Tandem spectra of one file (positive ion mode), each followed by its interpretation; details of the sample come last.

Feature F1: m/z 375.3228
67.0546(15.0) "C5H7+"
69.0704(16.8) "C5H9+"
70.0656(75.0) "C4H8N+"
81.0701(25.8) "C6H9+"
95.0857(38.5) "C7H11+"
109.1011(21.9) "C8H13+"
123.1169(15.0) "C9H15+"
147.1172(15.1) "C11H15+"
277.2159(21.9)
310.2740(100.0) "C19H36NO2+ (loss of CH7NO2)"
311.2782(20.8)
339.3008(22.4) "C20H39N2O2+ (loss of 2 H2O)"
357.3119(74.3) "C20H41N2O3+ (loss of H2O)"
375.3243(34.9) "precursor"
What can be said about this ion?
Tentative composition C20H43N2O4+. (p = 0.74). RT 241 s.

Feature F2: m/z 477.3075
70.0656(23.5) "C4H8N+"
72.0812(39.0) "C4H10N+"
84.0810(19.5) "C5H10N+"
86.0966(50.5) "C5H12N+"
91.0542(19.5) "C7H7+"
120.0808(19.1) "C8H10N+"
159.0588(34.4)
185.1649(19.9) "C10H21N2O+"
200.1275(17.0) "C10H18NO3+"
213.1600(27.9) "C11H21N2O2+"
261.1264(25.6)
294.2141(23.0)
379.1690(100.0)
380.1719(24.6)
Identity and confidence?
Likely formula C25H40N4O5 ([M+H]+, ion C25H41N4O5+). Likely class: Polypeptides. A better scan would help confirm this. (p = 0.86). RT 172 s.

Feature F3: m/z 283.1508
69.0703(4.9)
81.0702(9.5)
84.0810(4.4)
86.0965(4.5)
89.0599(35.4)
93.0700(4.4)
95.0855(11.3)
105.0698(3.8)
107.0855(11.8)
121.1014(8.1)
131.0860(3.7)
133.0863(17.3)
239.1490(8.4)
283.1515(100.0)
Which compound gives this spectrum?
Ranked ion formulas (unconfirmed): C10H23N2O7+ (96% of fragment height). Fragments with one fitting formula: 131.0860 C10H11+, 121.1014 C9H13+, 107.0855 C8H11+, 105.0698 C8H9+, 95.0855 C7H11+, 93.0700 C7H9+, 89.0599 C4H9O2+, 86.0965 C5H12N+, 84.0810 C5H10N+, 81.0702 C6H9+, 69.0703 C5H9+. Possible markers: 89.0599 (polyethylene glycol unit). RT 205 s.

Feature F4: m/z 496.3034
86.0602(3.7)
86.0966(11.0) "C5H12N+"
95.0855(3.7)
104.1071(12.4) "C5H14NO+"
109.1012(3.4)
125.0002(3.3)
184.0735(100.0) "C5H15NO4P+"
185.0766(4.0)
228.1055(12.6)
279.2317(5.8) "C18H31O2+"
300.1280(4.3)
Annotation?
Likely the lipid PC 15:0 (C23H46NO8P, [M+H]+). (p = 0.90). RT 198 s.

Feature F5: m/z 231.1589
67.0547(9.3) "C5H7+"
69.0703(33.1) "C5H9+"
81.0701(14.0) "C6H9+"
93.0701(15.6) "C7H9+"
95.0856(13.5) "C7H11+"
97.0649(22.3) "C6H9O+"
107.0856(19.6) "C8H11+"
121.1011(10.2) "C9H13+"
135.1169(100.0) "C10H15+ (loss of C2H8O4)"
136.1203(11.2)
145.1014(12.0) "C11H13+ (loss of CH10O4)"
153.1276(73.6) "C10H17O+ (loss of C2H6O3)"
163.1118(18.4) "C11H15O+ (loss of CH8O3)"
231.1591(50.1) "precursor"
Best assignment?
Tentatively 11-methoxy-11-oxoundecanoic acid, COC(=O)CCCCCCCCCC(=O)O or a related isomer (C12H22O4, [M+H]+). (p = 0.51). RT 264 s.
Possible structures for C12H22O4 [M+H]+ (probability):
- 11-methoxy-11-oxoundecanoic acid, COC(=O)CCCCCCCCCC(=O)O, p=0.22
- Dodecanedioic acid, O=C(O)CCCCCCCCCCC(=O)O, p=0.13
- none of these, p=0.65

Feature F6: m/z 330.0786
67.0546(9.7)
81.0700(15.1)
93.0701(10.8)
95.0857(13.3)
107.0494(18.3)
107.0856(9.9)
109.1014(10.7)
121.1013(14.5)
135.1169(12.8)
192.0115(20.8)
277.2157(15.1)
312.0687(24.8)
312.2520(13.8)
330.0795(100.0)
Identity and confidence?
Ranked ion formulas (unconfirmed): C17H16NO4S+ (80% of fragment height); C11H17NNaO9+ (80% of fragment height). If C17H16NO4S+: main product ions: 312.0687 C17H14NO3S+, 192.0115 C9H6NO2S+, 107.0856 C8H11+, 107.0494 C7H7O+, 95.0857 C7H11+, 93.0701 C7H9+, 81.0700 C6H9+, 67.0546 C5H7+. Neutral losses: H2O to 312.0687. RT 207 s.

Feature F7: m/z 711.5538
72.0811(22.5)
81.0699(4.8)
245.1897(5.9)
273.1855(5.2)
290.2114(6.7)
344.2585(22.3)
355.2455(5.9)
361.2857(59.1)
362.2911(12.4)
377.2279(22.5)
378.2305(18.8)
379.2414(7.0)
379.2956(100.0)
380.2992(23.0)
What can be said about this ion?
Ranked ion formulas (unconfirmed): C40H75N2O8+ (100% of fragment height). Fragments with one fitting formula: 72.0811 C4H10N+. RT 239 s.

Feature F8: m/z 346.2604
60.0449(100.0) "C2H6NO+"
81.0701(6.1) "C6H9+"
99.0805(5.3) "C6H11O+"
123.0805(5.3) "C8H11O+"
139.1119(5.0) "C9H15O+"
155.1067(5.8) "C9H15O2+"
160.1334(11.5) "C8H18NO2+"
173.1176(11.5) "C9H17O3+"
211.1327(5.8)
232.1547(5.7) "C11H22NO4+"
275.2002(8.5) "C18H27O2+ (loss of H9NO3)"
291.1954(6.0)
293.2101(8.0) "C18H29O3+ (loss of 2 H2O + NH3)"
346.2592(21.7) "precursor"
What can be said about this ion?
Tentative composition C18H36NO5+. A better scan would help confirm this. (p = 0.69). RT 193 s.

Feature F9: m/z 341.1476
81.0700(8.4) "C6H9+"
83.0857(9.8) "C6H11+"
85.0649(9.1) "C5H9O+"
93.0698(8.0) "C7H9+"
95.0857(14.4) "C7H11+"
109.1014(9.2) "C8H13+"
110.0712(9.3)
111.0807(21.2) "C7H11O+"
126.0917(16.6) "C7H12NO+"
130.0654(7.9) "C9H8N+"
217.0712(46.2) "C10H12NNaO3+•"
287.1645(9.4)
294.2177(11.6)
341.1480(100.0) "precursor"
Annotation?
Likely formula C17H22N2O4 ([M+Na]+, ion C17H22N2NaO4+). This ion alone may not settle the call. (p = 0.74). RT 181 s.

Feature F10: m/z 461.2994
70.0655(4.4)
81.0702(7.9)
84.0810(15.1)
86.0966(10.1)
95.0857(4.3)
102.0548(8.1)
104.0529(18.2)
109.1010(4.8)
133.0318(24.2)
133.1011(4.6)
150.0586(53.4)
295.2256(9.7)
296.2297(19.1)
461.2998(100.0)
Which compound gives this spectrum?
Tentative composition C24H42N2NaO5+. This ion alone may not settle the call. RT 186 s.

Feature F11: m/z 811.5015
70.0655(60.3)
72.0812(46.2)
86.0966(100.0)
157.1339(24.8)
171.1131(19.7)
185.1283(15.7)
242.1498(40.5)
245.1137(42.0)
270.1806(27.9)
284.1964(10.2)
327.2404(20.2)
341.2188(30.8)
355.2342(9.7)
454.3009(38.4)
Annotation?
Fragments with one fitting formula: 86.0966 C5H12N+, 72.0812 C4H10N+, 70.0655 C4H8N+. Possible markers: 70.0655 (proline immonium). RT 178 s.

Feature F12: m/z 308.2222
67.0546(4.8) "C5H7+"
81.0701(6.9) "C6H9+"
93.0701(5.8) "C7H9+"
95.0493(4.0) "C6H7O+"
95.0857(5.7) "C7H11+"
97.1012(5.7) "C7H13+"
107.0856(5.3) "C8H11+"
121.1013(6.0) "C9H13+"
123.0804(4.7) "C8H11O+"
125.0962(6.2) "C8H13O+"
273.1845(7.2) "C18H25O2+ (loss of H2O + NH3)"
290.2110(23.2) "C18H28NO2+ (loss of H2O)"
291.1913(11.0)
308.2216(100.0) "precursor"
Best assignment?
Likely formula C18H29NO3 ([M+H]+, ion C18H30NO3+). (p = 0.82). RT 203 s.

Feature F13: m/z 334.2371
67.0547(2.9) "C5H7+"
81.0702(4.2) "C6H9+"
95.0857(5.1) "C7H11+"
109.1013(3.9) "C8H13+"
120.0810(3.2) "C8H10N+"
149.0599(5.0) "C9H9O2+"
210.1125(5.3) "C11H16NO3+"
257.1648(19.7)
258.1678(5.4)
272.2008(7.5) "C18H26NO+ (loss of C2H6O2)"
290.2100(2.8) "C18H28NO2+ (loss of C2H4O)"
301.1541(6.4)
302.1609(4.8)
334.2378(100.0) "precursor"
Annotation?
Tentative composition C20H32NO3+. (p = 0.89). RT 200 s.

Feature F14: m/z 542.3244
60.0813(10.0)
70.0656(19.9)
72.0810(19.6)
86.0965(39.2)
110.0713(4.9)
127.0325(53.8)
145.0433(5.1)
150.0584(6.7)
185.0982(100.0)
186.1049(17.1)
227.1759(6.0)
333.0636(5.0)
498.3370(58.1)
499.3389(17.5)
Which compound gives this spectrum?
Neutral losses: CO2 to 498.3370. Fragments with one fitting formula: 86.0965 C5H12N+, 72.0810 C4H10N+, 70.0656 C4H8N+, 60.0813 C3H10N+. Possible markers: 86.0965 (leucine or isoleucine immonium), 70.0656 (proline immonium). RT 186 s.

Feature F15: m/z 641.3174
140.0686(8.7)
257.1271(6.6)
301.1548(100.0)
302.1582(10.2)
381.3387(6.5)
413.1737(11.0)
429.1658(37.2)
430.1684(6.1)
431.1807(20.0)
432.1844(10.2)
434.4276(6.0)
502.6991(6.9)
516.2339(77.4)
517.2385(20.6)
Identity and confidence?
Not annotated. RT 257 s.

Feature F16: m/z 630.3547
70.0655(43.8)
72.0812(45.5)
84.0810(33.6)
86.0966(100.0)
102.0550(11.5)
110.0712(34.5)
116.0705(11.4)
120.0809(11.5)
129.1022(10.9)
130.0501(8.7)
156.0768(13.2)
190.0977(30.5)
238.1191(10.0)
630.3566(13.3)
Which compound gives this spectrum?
Fragments with one fitting formula: 130.0501 C5H8NO3+, 120.0809 C8H10N+, 116.0705 C5H10NO2+, 102.0550 C4H8NO2+, 86.0966 C5H12N+, 84.0810 C5H10N+, 72.0812 C4H10N+, 70.0655 C4H8N+. Possible markers: 86.0966 (leucine or isoleucine immonium), 84.0810 (lysine or pipecolate immonium), 70.0655 (proline immonium). RT 181 s.

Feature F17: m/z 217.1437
69.0703(36.1) "C5H9+"
81.0702(14.9) "C6H9+"
83.0858(11.7) "C6H11+"
93.0700(14.8) "C7H9+"
95.0857(14.8) "C7H11+"
97.0650(23.2) "C6H9O+"
107.0857(19.9) "C8H11+"
111.1170(11.9) "C8H15+"
135.1170(100.0) "C10H15+ (loss of CH6O4)"
136.1203(14.0)
153.1276(59.7) "C10H17O+ (loss of CH2O2 + H2O)"
182.0233(15.4)
199.1329(10.1) "C11H19O3+ (loss of H2O)"
217.1437(63.8) "precursor"
Identity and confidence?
Likely Undecanedioic acid, O=C(O)CCCCCCCCCC(=O)O (C11H20O4, [M+H]+). (p = 0.85). RT 215 s.
Possible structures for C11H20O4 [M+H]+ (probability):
- Undecanedioic acid, O=C(O)CCCCCCCCCC(=O)O, p=0.85
- none of these, p=0.15

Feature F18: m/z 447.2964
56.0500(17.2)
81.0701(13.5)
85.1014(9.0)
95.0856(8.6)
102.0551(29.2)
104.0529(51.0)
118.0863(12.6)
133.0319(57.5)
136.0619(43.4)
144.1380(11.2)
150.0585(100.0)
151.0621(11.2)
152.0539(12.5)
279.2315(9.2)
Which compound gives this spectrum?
Likely formula C23H43NO5S ([M+H]+, ion C23H44NO5S+). The selected precursor is its M+1 isotope peak. (p = 0.72). RT 197 s.

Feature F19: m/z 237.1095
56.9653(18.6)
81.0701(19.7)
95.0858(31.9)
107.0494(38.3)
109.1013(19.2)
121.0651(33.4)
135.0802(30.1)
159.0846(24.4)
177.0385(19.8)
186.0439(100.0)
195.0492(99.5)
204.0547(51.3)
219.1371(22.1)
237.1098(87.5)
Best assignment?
Fragments with one fitting formula: 109.1013 C8H13+, 95.0858 C7H11+, 81.0701 C6H9+. RT 185 s.

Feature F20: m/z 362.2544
67.0547(28.1) "C5H7+"
69.0703(28.6) "C5H9+"
81.0701(64.1) "C6H9+"
93.0700(45.0) "C7H9+"
95.0857(44.0) "C7H11+"
99.0806(30.8) "C6H11O+"
107.0856(36.1) "C8H11+"
121.1012(61.3) "C9H13+"
125.0961(29.0) "C8H13O+"
135.1169(58.4) "C10H15+"
195.1381(46.4) "C12H19O2+"
273.1849(56.7) "C18H25O2+ (loss of H11NO4)"
291.1952(100.0) "C18H27O3+ (loss of H9NO3)"
309.2052(53.1) "C18H29O4+ (loss of 2 H2O + NH3)"
What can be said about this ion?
Tentatively delta14-9-PhytoF, CCC(O)C=CC(O)C1CC(O)C(CCCCCCCC(=O)O)O1 or a related isomer (C18H32O6, [M+NH4]+). (p = 0.51). RT 185 s.
Possible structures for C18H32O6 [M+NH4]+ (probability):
- delta10-13-PhytoF, CCC1OC(C(O)C=CC(O)CCCCCCCC(=O)O)CC1O, p=0.05
- delta14-9-PhytoF, CCC(O)C=CC(O)C1CC(O)C(CCCCCCCC(=O)O)O1, p=0.04
- FA 18:2+4O, CCC(O)C1CC(O)C(C=CC(O)CCCCCCCC(=O)O)O1, p=0.04
- delta14-10-PhytoF, CCC(O)C=CC1OC(C(O)CCCCCCCC(=O)O)CC1O, p=0.04
- none of these, p=0.83

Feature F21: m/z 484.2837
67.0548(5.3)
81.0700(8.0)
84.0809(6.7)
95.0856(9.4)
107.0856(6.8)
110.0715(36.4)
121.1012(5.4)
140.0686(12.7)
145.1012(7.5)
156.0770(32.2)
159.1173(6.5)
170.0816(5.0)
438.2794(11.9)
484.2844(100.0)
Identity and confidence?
Neutral losses: CH2O2 to 438.2794. Fragments with one fitting formula: 159.1173 C12H15+, 145.1012 C11H13+, 121.1012 C9H13+, 107.0856 C8H11+, 95.0856 C7H11+, 84.0809 C5H10N+, 81.0700 C6H9+, 67.0548 C5H7+. Possible markers: 84.0809 (lysine or pipecolate immonium). RT 206 s.

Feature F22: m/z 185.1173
55.0548(32.7) "C4H7+"
67.0547(18.2) "C5H7+"
69.0703(100.0) "C5H9+"
79.0545(25.0) "C6H7+"
81.0701(56.2) "C6H9+"
83.0494(20.0) "C5H7O+"
84.9599(72.9)
93.0700(61.7) "C7H9+ (loss of C3H8O3)"
95.0857(32.8) "C7H11+ (loss of C3H6O3)"
97.0649(29.2) "C6H9O+ (loss of C4H8O2)"
97.1013(52.6) "C7H13+ (loss of C3H4O3)"
121.1012(71.5) "C9H13+ (loss of CH2O2 + H2O)"
126.0550(22.1)
139.1117(33.6) "C9H15O+ (loss of CH2O2)"
Best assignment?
Likely formula C10H16O3 ([M+H]+, ion C10H17O3+). (p = 0.74). RT 192 s.
Possible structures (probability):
- Sebacic acid, O=C(O)CCCCCCCCC(=O)O as [M+H-H2O]+, p=0.07
- oxacycloundecane-2,3-dione, O=C1CCCCCCCCOC1=O as [M+H]+, p=0.07
- 9-methyloxecane-2,8-dione, CC1COC(=O)CCCCCC1=O as [M+H]+, p=0.05
- oxacycloundecane-2,11-dione, O=C1CCCCCCCCC(=O)O1 as [M+H]+, p=0.04
- 3-pentyloxane-2,6-dione, CCCCCC1CCC(=O)OC1=O as [M+H]+, p=0.03
- none of these, p=0.74

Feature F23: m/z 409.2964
81.0701(19.0) "C6H9+"
95.0856(26.0) "C7H11+"
107.0493(31.3) "C7H7O+"
109.1013(20.7) "C8H13+"
121.1014(18.6) "C9H13+"
147.1166(21.8) "C11H15+"
159.1171(42.2) "C12H15+"
161.1329(20.3) "C12H17+"
337.2526(23.0) "C24H33O+ (loss of H8O4)"
351.1887(22.9)
355.2637(100.0) "C24H35O2+ (loss of 3 H2O)"
356.2664(30.9)
369.1956(55.6)
373.2743(23.7) "C24H37O3+ (loss of 2 H2O)"
What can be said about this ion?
[M+H]+ of C24H40O5; probably Muricholic acid, CC(CCC(=O)O)C1CCC2C3C(O)C(O)C4CC(O)CCC4(C)C3CCC12C or a near isomer. Likely class: Steroids and steroid derivatives. (p = 0.85). RT 252 s.
Possible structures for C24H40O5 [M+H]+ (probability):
- Muricholic acid, CC(CCC(=O)O)C1CCC2C3C(O)C(O)C4CC(O)CCC4(C)C3CCC12C, p=0.46
- 3beta,5alpha,6beta-Trihydroxycholan-24-oic Acid, CC(CCC(=O)O)C1CCC2C3CC(O)C4(O)CC(O)CCC4(C)C3CCC12C, p=0.09
- 3alpha,11beta,12beta-Trihydroxy-5beta-cholan-24-oic Acid, CC(CCC(=O)O)C1CCC2C3CCC4CC(O)CCC4(C)C3C(O)C(O)C12C, p=0.06
- CC(CCC(=O)O)C1CCC2C3C(CCCC(O)CC(C)(O)C3C=O)CCC12C, p=0.05
- none of these, p=0.34

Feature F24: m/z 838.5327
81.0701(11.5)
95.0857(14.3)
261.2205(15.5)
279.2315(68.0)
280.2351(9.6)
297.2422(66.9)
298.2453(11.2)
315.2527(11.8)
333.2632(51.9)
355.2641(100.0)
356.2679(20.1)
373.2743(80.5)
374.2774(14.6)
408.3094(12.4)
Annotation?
Fragments with one fitting formula: 95.0857 C7H11+, 81.0701 C6H9+. RT 226 s.

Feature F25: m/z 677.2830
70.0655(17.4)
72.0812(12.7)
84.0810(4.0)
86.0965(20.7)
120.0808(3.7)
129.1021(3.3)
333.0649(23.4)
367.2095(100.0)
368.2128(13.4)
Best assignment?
Fragments with one fitting formula: 86.0965 C5H12N+, 72.0812 C4H10N+, 70.0655 C4H8N+. Possible markers: 86.0965 (leucine or isoleucine immonium), 70.0655 (proline immonium). RT 190 s.

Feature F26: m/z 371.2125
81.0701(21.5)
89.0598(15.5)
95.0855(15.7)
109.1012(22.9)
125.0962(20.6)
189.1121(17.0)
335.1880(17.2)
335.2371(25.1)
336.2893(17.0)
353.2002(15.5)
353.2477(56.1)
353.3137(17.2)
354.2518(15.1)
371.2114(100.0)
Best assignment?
Neutral losses: HCl to 335.2371. Fragments with one fitting formula: 109.1012 C8H13+, 95.0855 C7H11+, 89.0598 C4H9O2+, 81.0701 C6H9+. Possible markers: 89.0598 (polyethylene glycol unit). RT 242 s.

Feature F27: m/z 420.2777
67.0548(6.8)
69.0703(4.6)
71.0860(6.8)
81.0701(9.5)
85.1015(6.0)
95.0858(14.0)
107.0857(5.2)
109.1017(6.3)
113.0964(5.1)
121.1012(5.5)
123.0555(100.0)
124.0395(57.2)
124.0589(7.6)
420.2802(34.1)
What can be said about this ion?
Fragments with one fitting formula: 121.1012 C9H13+, 109.1017 C8H13+, 107.0857 C8H11+, 95.0858 C7H11+, 85.1015 C6H13+, 81.0701 C6H9+, 71.0860 C5H11+, 67.0548 C5H7+. RT 230 s.

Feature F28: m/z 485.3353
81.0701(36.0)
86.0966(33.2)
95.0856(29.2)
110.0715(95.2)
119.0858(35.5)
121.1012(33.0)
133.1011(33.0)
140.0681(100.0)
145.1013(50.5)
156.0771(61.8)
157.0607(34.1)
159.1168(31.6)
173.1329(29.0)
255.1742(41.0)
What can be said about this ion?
Fragments with one fitting formula: 173.1329 C13H17+, 159.1168 C12H15+, 157.0607 C6H9N2O3+, 145.1013 C11H13+, 133.1011 C10H13+, 121.1012 C9H13+, 119.0858 C9H11+, 95.0856 C7H11+, 86.0966 C5H12N+, 81.0701 C6H9+. Possible markers: 86.0966 (leucine or isoleucine immonium). RT 204 s.

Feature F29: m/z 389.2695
59.0609(17.0)
81.0700(20.7) "C6H9+"
95.0856(27.4) "C7H11+"
135.1172(19.2) "C10H15+"
147.1169(18.1) "C11H15+"
157.1017(19.5) "C12H13+"
159.1173(16.7) "C12H15+"
175.1120(29.7) "C12H15O+"
177.1274(19.7) "C12H17O+"
335.2376(16.3) "C24H31O+ (loss of 3 H2O)"
353.2464(35.2) "C24H33O2+ (loss of 2 H2O)"
371.2583(91.7) "C24H35O3+ (loss of H2O)"
372.2618(30.2)
389.2690(100.0) "precursor"
What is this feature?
Likely formula C24H36O4 ([M+H]+, ion C24H37O4+). (p = 0.82). RT 255 s.
Possible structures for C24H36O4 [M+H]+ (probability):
- 3beta-Hydroxy-7-oxochol-5-en-24-oic Acid, CC(CCC(=O)O)C1CCC2C3C(=O)C=C4CC(O)CCC4(C)C3CCC12C, p=0.19
- 3,6-Diketocholanic acid, CC(CCC(=O)O)C1CCC2C3CC(=O)C4CC(=O)CCC4(C)C3CCC12C, p=0.06
- 3beta-Hydroxy-11-oxo-5beta-chol-8-en-24-oic Acid, CC(CCC(=O)O)C1CCC2C3=C(C(=O)CC21C)C1(C)CCC(O)CC1CC3, p=0.05
- none of these, p=0.70

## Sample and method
Source: Mus musculus
MS platform: Q Exactive
Preparation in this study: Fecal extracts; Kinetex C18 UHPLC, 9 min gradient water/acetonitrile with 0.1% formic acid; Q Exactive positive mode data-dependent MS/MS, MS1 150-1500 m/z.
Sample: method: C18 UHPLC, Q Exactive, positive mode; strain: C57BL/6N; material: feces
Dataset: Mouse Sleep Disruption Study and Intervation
